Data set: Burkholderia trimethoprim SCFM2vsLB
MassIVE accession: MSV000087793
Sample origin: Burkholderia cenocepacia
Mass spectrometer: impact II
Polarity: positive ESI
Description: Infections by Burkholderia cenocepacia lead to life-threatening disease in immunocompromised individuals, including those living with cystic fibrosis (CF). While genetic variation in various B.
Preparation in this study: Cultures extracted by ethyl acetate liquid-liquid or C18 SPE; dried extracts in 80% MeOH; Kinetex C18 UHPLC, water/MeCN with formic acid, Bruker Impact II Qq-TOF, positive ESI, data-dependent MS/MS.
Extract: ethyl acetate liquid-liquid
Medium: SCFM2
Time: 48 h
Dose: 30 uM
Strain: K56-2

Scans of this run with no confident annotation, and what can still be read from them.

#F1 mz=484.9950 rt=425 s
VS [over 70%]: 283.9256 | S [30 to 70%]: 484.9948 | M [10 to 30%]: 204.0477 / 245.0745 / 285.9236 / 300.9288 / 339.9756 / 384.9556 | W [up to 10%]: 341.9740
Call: Reads as inorganic or metal-containing ion. (p = 0.80)

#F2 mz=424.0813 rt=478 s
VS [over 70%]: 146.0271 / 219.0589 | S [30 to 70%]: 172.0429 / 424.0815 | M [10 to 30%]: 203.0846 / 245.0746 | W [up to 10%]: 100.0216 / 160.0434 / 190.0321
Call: Candidate ion formulas, none certain: C17H18N3O8S+ 0.25. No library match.

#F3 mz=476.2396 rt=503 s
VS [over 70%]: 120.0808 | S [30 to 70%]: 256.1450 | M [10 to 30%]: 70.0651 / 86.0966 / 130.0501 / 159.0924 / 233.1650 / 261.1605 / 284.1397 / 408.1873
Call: Fragments with one fitting formula: 86.0966 C5H12N+, 70.0651 C4H8N+. Often a marker: 86.0966 (leucine or isoleucine immonium), 70.0651 (proline immonium); isomers are possible. Candidate ion formulas, none certain: C22H39NO8P+ 0.31. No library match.
